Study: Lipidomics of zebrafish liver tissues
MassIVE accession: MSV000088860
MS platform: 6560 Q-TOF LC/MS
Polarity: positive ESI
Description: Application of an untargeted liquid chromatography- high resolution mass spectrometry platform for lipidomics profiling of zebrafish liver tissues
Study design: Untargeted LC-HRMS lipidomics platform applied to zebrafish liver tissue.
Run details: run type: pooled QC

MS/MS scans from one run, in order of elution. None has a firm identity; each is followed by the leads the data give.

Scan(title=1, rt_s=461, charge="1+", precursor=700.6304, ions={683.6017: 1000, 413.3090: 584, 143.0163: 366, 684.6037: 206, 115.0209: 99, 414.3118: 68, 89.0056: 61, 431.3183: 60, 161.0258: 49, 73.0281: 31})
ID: Ion formula probably C42H86NO4S+.
Candidates for C42H82O4S [M+NH4]+, with the chance of each: octadecyl 3-(3-octadecoxy-3-oxopropyl)sulfanylpropanoate, CCCCCCCCCCCCCCCCCCOC(=O)CCSCCC(=O)OCCCCCCCCCCCCCCCCCC (44%); not listed (56%)

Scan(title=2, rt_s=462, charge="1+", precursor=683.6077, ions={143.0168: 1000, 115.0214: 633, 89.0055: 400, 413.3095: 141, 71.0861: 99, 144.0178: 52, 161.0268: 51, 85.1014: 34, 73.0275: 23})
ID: Likely formula C42H82O4S ([M+H]+, ion C42H83O4S+).
Candidates for C42H82O4S [M+H]+, with the chance of each: octadecyl 3-(3-octadecoxy-3-oxopropyl)sulfanylpropanoate, CCCCCCCCCCCCCCCCCCOC(=O)CCSCCC(=O)OCCCCCCCCCCCCCCCCCC (45%); CC(C)CCCCCCCCCCCCCCCOC(=O)CCSCCC(=O)OCCCCCCCCCCCCCCCC(C)C (4%); not listed (51%)

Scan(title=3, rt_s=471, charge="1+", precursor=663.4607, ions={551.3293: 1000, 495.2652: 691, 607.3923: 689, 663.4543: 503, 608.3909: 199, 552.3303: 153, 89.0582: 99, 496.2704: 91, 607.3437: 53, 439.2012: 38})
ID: Precursor loses C4H8 to 607.3923. Likely Tris(2,4-di-tert-butylphenyl)phosphate, CC(C)(C)c1ccc(OP(=O)(Oc2ccc(C(C)(C)C)cc2C(C)(C)C)Oc2ccc(C(C)(C)C)cc2C(C)(C)C)c(C(C)(C)C)c1 (C42H63O4P, [M+H]+).
Candidates for C42H63O4P [M+H]+, with the chance of each: Tris(2,4-di-tert-butylphenyl)phosphate, CC(C)(C)c1ccc(OP(=O)(Oc2ccc(C(C)(C)C)cc2C(C)(C)C)Oc2ccc(C(C)(C)C)cc2C(C)(C)C)c(C(C)(C)C)c1 (87%); not listed (13%)

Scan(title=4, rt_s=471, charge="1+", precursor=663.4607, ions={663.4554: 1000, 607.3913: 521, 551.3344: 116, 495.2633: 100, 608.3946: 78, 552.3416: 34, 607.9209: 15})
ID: Precursor loses C4H8 to 607.3913. Likely Tris(2,4-di-tert-butylphenyl)phosphate, CC(C)(C)c1ccc(OP(=O)(Oc2ccc(C(C)(C)C)cc2C(C)(C)C)Oc2ccc(C(C)(C)C)cc2C(C)(C)C)c(C(C)(C)C)c1 (C42H63O4P, [M+H]+). Likely class: Organic phosphoric acids and derivatives.
Candidates for C42H63O4P [M+H]+, with the chance of each: Tris(2,4-di-tert-butylphenyl)phosphate, CC(C)(C)c1ccc(OP(=O)(Oc2ccc(C(C)(C)C)cc2C(C)(C)C)Oc2ccc(C(C)(C)C)cc2C(C)(C)C)c(C(C)(C)C)c1 (86%); not listed (14%)

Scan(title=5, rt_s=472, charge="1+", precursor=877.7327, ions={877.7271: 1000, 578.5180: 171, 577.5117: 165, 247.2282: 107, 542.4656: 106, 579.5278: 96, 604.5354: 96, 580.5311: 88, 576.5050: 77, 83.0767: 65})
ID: Ion formula probably C57H97O6+. This scan alone may not settle the call.

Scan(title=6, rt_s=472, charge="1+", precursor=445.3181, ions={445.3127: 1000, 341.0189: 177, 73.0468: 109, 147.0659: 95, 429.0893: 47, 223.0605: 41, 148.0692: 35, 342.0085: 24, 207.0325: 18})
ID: Ion formula C22H46NaO7+; adduct and structure open. Another ion of the same compound would help confirm this.

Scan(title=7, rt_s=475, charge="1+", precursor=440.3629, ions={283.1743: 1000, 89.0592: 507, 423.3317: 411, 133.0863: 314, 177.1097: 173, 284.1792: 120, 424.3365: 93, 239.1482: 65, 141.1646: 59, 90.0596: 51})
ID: Precursor loses NH3 to 423.3317. Main product ions: 423.3317 C22H47O7+, 283.1743 C12H27O7+, 239.1482 C10H23O6+, 141.1646 C10H21+, 133.0863 C6H13O3+, 89.0592 C4H9O2+. Tentatively CCCCCCCCCCOCCOCCOCCOCCOCCOCCO or a related isomer (C22H46O7, [M+NH4]+).
Candidates for C22H46O7 [M+NH4]+, with the chance of each: CCCCCCCCCCOCCOCCOCCOCCOCCOCCO (42%); CCCCCCCCC(C)OCCOCCOCCOCCOCCOCCO (in silico) (5%); CCCCCC(CCC)COCCOCCOCCOCCOCCOCCO (5%); not listed (48%)

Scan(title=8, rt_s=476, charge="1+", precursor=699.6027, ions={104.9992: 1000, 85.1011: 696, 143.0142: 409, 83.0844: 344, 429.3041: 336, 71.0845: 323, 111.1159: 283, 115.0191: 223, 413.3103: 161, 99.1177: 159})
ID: Small ions: 85.1011 C6H13+, 83.0844 C6H11+, 71.0845 C5H11+.

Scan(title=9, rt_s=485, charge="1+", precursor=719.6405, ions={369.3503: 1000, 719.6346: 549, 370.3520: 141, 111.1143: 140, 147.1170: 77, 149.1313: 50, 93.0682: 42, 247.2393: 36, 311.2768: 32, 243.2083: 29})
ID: Tentatively CCCCCc1oc(CCCCCCCCCCC(=O)OC2CCC3(C)C(=CCC4C3CCC3(C)C(C(C)CCCC(C)C)CCC43)C2)c(C)c1C or a related isomer (C49H82O3, [M+H]+). Likely class: Steroids and steroid derivatives. This scan alone may not settle the call.
Candidates for C49H82O3 [M+H]+, with the chance of each: CCCCCc1oc(CCCCCCCCCCC(=O)OC2CCC3(C)C(=CCC4C3CCC3(C)C(C(C)CCCC(C)C)CCC43)C2)c(C)c1C (13%); CCCc1oc(CCCCCCCCCCCCC(=O)OC2CCC3(C)C(=CCC4C3CCC3(C)C(C(C)CCCC(C)C)CCC43)C2)c(C)c1C (5%); not listed (82%)

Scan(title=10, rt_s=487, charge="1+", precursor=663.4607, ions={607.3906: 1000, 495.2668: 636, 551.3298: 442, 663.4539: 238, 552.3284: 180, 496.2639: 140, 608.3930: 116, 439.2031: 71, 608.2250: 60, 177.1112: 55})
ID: Precursor loses C4H8 to 607.3906. Likely Tris(2,4-di-tert-butylphenyl)phosphate, CC(C)(C)c1ccc(OP(=O)(Oc2ccc(C(C)(C)C)cc2C(C)(C)C)Oc2ccc(C(C)(C)C)cc2C(C)(C)C)c(C(C)(C)C)c1 (C42H63O4P, [M+H]+). Likely class: Organic phosphoric acids and derivatives.
Candidates for C42H63O4P [M+H]+, with the chance of each: Tris(2,4-di-tert-butylphenyl)phosphate, CC(C)(C)c1ccc(OP(=O)(Oc2ccc(C(C)(C)C)cc2C(C)(C)C)Oc2ccc(C(C)(C)C)cc2C(C)(C)C)c(C(C)(C)C)c1 (81%); not listed (19%)

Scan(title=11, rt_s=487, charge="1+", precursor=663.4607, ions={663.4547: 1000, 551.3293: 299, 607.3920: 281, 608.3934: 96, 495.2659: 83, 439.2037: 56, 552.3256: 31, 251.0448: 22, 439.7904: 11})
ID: Precursor loses C4H8 to 607.3920. Likely Tris(2,4-di-tert-butylphenyl)phosphate, CC(C)(C)c1ccc(OP(=O)(Oc2ccc(C(C)(C)C)cc2C(C)(C)C)Oc2ccc(C(C)(C)C)cc2C(C)(C)C)c(C(C)(C)C)c1 (C42H63O4P, [M+H]+). Likely class: Organic phosphoric acids and derivatives.
Candidates for C42H63O4P [M+H]+, with the chance of each: Tris(2,4-di-tert-butylphenyl)phosphate, CC(C)(C)c1ccc(OP(=O)(Oc2ccc(C(C)(C)C)cc2C(C)(C)C)Oc2ccc(C(C)(C)C)cc2C(C)(C)C)c(C(C)(C)C)c1 (88%); not listed (12%)

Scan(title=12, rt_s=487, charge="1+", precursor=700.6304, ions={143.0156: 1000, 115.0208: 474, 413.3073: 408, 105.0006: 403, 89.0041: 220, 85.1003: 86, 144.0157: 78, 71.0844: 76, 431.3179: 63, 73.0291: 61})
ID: Ion formula probably C42H86NO4S+.
Candidates for C42H82O4S [M+NH4]+, with the chance of each: octadecyl 3-(3-octadecoxy-3-oxopropyl)sulfanylpropanoate, CCCCCCCCCCCCCCCCCCOC(=O)CCSCCC(=O)OCCCCCCCCCCCCCCCCCC (30%); CC(C)CCCCCCCCCCCCCCCOC(=O)CCSCCC(=O)OCCCCCCCCCCCCCCCC(C)C (6%); not listed (64%)

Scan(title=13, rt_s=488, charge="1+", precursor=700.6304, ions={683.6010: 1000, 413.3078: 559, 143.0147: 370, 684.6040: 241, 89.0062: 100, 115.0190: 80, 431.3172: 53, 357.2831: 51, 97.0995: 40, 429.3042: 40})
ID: Ion formula probably C42H86NO4S+.

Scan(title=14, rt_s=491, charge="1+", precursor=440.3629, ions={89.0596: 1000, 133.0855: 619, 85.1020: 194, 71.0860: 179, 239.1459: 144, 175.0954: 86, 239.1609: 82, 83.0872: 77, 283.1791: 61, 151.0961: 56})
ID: Tentatively CCCCCCCCCCOCCOCCOCCOCCOCCOCCO or a related isomer (C22H46O7, [M+NH4]+). Likely class: Organooxygen compounds.
Candidates for C22H46O7 [M+NH4]+, with the chance of each: CCCCCCCCCCOCCOCCOCCOCCOCCOCCO (60%); CC(C)CCCCCCCOCCOCCOCCOCCOCCOCCO (6%); not listed (34%)

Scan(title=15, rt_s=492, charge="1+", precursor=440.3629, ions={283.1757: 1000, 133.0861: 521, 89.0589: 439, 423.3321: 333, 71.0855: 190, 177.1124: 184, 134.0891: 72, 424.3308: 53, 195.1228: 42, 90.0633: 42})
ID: Precursor loses NH3 to 423.3321. Fragment formulas: 423.3321 C22H47O7+, 283.1757 C12H27O7+, 133.0861 C6H13O3+, 89.0589 C4H9O2+. Tentatively CCCCCCCCCCOCCOCCOCCOCCOCCOCCO or a related isomer (C22H46O7, [M+NH4]+).
Candidates for C22H46O7 [M+NH4]+, with the chance of each: CCCCCCCCCCOCCOCCOCCOCCOCCOCCO (42%); CCCCCCCCC(C)OCCOCCOCCOCCOCCOCCO (in silico) (5%); CCCCCC(CCC)COCCOCCOCCOCCOCCOCCO (5%); not listed (48%)

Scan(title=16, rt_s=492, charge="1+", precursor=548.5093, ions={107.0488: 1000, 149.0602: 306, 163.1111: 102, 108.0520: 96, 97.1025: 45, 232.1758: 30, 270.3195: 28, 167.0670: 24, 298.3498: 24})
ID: Likely Irganox 1076, CCCCCCCCCCCCCCCCCCOC(=O)CCc1cc(C(C)(C)C)c(O)c(C(C)(C)C)c1 or a close isomer (C35H62O3, [M+NH4]+). Likely class: Fatty Acyls.
Candidates for C35H62O3 [M+NH4]+, with the chance of each: Irganox 1076, CCCCCCCCCCCCCCCCCCOC(=O)CCc1cc(C(C)(C)C)c(O)c(C(C)(C)C)c1 (40%); not listed (60%)

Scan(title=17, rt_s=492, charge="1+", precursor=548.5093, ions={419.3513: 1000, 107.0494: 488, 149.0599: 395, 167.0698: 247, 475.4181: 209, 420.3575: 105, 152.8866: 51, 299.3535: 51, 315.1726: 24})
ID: Likely Irganox 1076, CCCCCCCCCCCCCCCCCCOC(=O)CCc1cc(C(C)(C)C)c(O)c(C(C)(C)C)c1 or a close isomer (C35H62O3, [M+NH4]+). Likely class: Fatty Acyls.
Candidates for C35H62O3 [M+NH4]+, with the chance of each: Irganox 1076, CCCCCCCCCCCCCCCCCCOC(=O)CCc1cc(C(C)(C)C)c(O)c(C(C)(C)C)c1 (71%); octadecyl 3-(2,3-ditert-butyl-4-hydroxyphenyl)propanoate, CCCCCCCCCCCCCCCCCCOC(=O)CCc1ccc(O)c(C(C)(C)C)c1C(C)(C)C (5%); not listed (24%)

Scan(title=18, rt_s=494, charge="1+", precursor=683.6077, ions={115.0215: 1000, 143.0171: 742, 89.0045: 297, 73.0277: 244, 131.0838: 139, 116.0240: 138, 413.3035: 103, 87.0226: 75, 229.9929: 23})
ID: Likely formula C42H82O4S ([M+H]+, ion C42H83O4S+).
Candidates for C42H82O4S [M+H]+, with the chance of each: octadecyl 3-(3-octadecoxy-3-oxopropyl)sulfanylpropanoate, CCCCCCCCCCCCCCCCCCOC(=O)CCSCCC(=O)OCCCCCCCCCCCCCCCCCC (45%); CC(C)CCCCCCCCCCCCCCCOC(=O)CCSCCC(=O)OCCCCCCCCCCCCCCCC(C)C (4%); not listed (51%)

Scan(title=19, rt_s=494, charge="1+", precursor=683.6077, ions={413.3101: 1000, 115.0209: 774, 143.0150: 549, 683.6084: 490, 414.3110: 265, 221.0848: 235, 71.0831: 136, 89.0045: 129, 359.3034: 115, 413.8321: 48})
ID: Tentatively octadecyl 3-(3-octadecoxy-3-oxopropyl)sulfanylpropanoate, CCCCCCCCCCCCCCCCCCOC(=O)CCSCCC(=O)OCCCCCCCCCCCCCCCCCC or a related isomer (C42H82O4S, [M+H]+).
Candidates for C42H82O4S [M+H]+, with the chance of each: octadecyl 3-(3-octadecoxy-3-oxopropyl)sulfanylpropanoate, CCCCCCCCCCCCCCCCCCOC(=O)CCSCCC(=O)OCCCCCCCCCCCCCCCCCC (60%); not listed (40%)

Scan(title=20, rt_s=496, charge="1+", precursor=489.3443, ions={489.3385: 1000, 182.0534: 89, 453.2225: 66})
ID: Ion formula C24H50NaO8+; adduct and structure open. Another ion of the same compound would help confirm this.

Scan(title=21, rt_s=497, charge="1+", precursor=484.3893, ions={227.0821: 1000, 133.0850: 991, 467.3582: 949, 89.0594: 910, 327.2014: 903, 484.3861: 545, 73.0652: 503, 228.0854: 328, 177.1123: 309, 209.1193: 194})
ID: Precursor loses NH3 to 467.3582. Peaks explained: 467.3582 C24H51O8+, 327.2014 C14H31O8+, 177.1123 C8H17O4+, 133.0850 C6H13O3+, 89.0594 C4H9O2+, 73.0652 C4H9O+. Ion formula C24H54NO8+; adduct and structure open.

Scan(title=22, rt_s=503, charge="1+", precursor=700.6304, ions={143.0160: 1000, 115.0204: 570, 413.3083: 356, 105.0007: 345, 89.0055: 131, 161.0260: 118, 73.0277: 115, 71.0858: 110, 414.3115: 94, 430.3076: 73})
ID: Ion formula probably C42H86NO4S+.
Candidates for C42H82O4S [M+NH4]+, with the chance of each: octadecyl 3-(3-octadecoxy-3-oxopropyl)sulfanylpropanoate, CCCCCCCCCCCCCCCCCCOC(=O)CCSCCC(=O)OCCCCCCCCCCCCCCCCCC (30%); CC(C)CCCCCCCCCCCCCCCOC(=O)CCSCCC(=O)OCCCCCCCCCCCCCCCC(C)C (6%); not listed (64%)

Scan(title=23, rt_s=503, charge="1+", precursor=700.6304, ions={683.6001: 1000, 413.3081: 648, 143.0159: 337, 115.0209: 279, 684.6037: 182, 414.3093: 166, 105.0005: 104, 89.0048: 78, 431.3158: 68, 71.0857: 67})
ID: Precursor loses NH3 to 683.6001. Ion formula probably C42H86NO4S+.
Candidates for C42H82O4S [M+NH4]+, with the chance of each: octadecyl 3-(3-octadecoxy-3-oxopropyl)sulfanylpropanoate, CCCCCCCCCCCCCCCCCCOC(=O)CCSCCC(=O)OCCCCCCCCCCCCCCCCCC (44%); not listed (56%)

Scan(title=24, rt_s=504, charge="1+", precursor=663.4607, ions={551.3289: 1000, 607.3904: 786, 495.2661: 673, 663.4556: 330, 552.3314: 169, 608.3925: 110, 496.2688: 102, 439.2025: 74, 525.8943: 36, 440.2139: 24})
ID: Precursor loses C4H8 to 607.3904. Likely Tris(2,4-di-tert-butylphenyl)phosphate, CC(C)(C)c1ccc(OP(=O)(Oc2ccc(C(C)(C)C)cc2C(C)(C)C)Oc2ccc(C(C)(C)C)cc2C(C)(C)C)c(C(C)(C)C)c1 (C42H63O4P, [M+H]+). Likely class: Organic phosphoric acids and derivatives.
Candidates for C42H63O4P [M+H]+, with the chance of each: Tris(2,4-di-tert-butylphenyl)phosphate, CC(C)(C)c1ccc(OP(=O)(Oc2ccc(C(C)(C)C)cc2C(C)(C)C)Oc2ccc(C(C)(C)C)cc2C(C)(C)C)c(C(C)(C)C)c1 (82%); not listed (18%)

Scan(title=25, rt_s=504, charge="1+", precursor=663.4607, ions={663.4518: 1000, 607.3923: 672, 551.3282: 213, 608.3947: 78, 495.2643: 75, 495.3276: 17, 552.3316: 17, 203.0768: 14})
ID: Precursor loses C4H8 to 607.3923. Fragments: 607.3923 C38H56O4P+, 551.3282 C34H48O4P+. Likely Tris(2,4-di-tert-butylphenyl)phosphate, CC(C)(C)c1ccc(OP(=O)(Oc2ccc(C(C)(C)C)cc2C(C)(C)C)Oc2ccc(C(C)(C)C)cc2C(C)(C)C)c(C(C)(C)C)c1 or a close isomer (C42H63O4P, [M+H]+). Likely class: Organic phosphoric acids and derivatives.
Candidates for C42H63O4P [M+H]+, with the chance of each: Tris(2,4-di-tert-butylphenyl)phosphate, CC(C)(C)c1ccc(OP(=O)(Oc2ccc(C(C)(C)C)cc2C(C)(C)C)Oc2ccc(C(C)(C)C)cc2C(C)(C)C)c(C(C)(C)C)c1 (38%); not listed (62%)

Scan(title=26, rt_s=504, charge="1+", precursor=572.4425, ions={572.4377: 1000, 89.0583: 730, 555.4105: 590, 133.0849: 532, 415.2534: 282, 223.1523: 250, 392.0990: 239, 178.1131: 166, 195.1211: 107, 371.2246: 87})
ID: Precursor loses NH3 to 555.4105. Ion formula C28H62NO10+; adduct and structure open. Likely class: Organooxygen compounds. This scan alone may not settle the call.

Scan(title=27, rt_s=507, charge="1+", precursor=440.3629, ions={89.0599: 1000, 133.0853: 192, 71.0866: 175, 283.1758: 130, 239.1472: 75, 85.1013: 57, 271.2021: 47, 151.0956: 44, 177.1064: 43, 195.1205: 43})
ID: Tentatively CCCCCCCCCCOCCOCCOCCOCCOCCOCCO or a related isomer (C22H46O7, [M+NH4]+). Likely class: Organooxygen compounds.
Candidates for C22H46O7 [M+NH4]+, with the chance of each: CCCCCCCCCCOCCOCCOCCOCCOCCOCCO (60%); CC(C)CCCCCCCOCCOCCOCCOCCOCCOCCO (6%); not listed (34%)

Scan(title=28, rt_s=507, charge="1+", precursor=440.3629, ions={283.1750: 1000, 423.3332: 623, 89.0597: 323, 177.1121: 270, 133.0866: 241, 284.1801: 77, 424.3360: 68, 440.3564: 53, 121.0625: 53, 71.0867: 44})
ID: Precursor loses NH3 to 423.3332. Fragments: 423.3332 C22H47O7+, 283.1750 C12H27O7+, 89.0597 C4H9O2+. Tentatively CCCCCCCCCCOCCOCCOCCOCCOCCOCCO or a related isomer (C22H46O7, [M+NH4]+).
Candidates for C22H46O7 [M+NH4]+, with the chance of each: CCCCCCCCCCOCCOCCOCCOCCOCCOCCO (42%); CCCCCCCCC(C)OCCOCCOCCOCCOCCOCCO (in silico) (5%); CCCCCC(CCC)COCCOCCOCCOCCOCCOCCO (5%); not listed (48%)

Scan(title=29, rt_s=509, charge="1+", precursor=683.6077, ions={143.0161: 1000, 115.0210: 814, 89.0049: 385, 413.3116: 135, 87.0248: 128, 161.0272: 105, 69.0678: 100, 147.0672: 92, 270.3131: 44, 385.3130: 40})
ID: Likely formula C42H82O4S ([M+H]+, ion C42H83O4S+).
Candidates for C42H82O4S [M+H]+, with the chance of each: octadecyl 3-(3-octadecoxy-3-oxopropyl)sulfanylpropanoate, CCCCCCCCCCCCCCCCCCOC(=O)CCSCCC(=O)OCCCCCCCCCCCCCCCCCC (45%); CC(C)CCCCCCCCCCCCCCCOC(=O)CCSCCC(=O)OCCCCCCCCCCCCCCCC(C)C (4%); not listed (51%)

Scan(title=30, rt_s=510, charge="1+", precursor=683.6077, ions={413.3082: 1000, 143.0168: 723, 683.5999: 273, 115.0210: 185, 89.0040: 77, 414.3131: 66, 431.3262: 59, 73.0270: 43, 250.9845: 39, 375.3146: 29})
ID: Tentatively octadecyl 3-(3-octadecoxy-3-oxopropyl)sulfanylpropanoate, CCCCCCCCCCCCCCCCCCOC(=O)CCSCCC(=O)OCCCCCCCCCCCCCCCCCC or a related isomer (C42H82O4S, [M+H]+).
Candidates for C42H82O4S [M+H]+, with the chance of each: octadecyl 3-(3-octadecoxy-3-oxopropyl)sulfanylpropanoate, CCCCCCCCCCCCCCCCCCOC(=O)CCSCCC(=O)OCCCCCCCCCCCCCCCCCC (62%); not listed (38%)
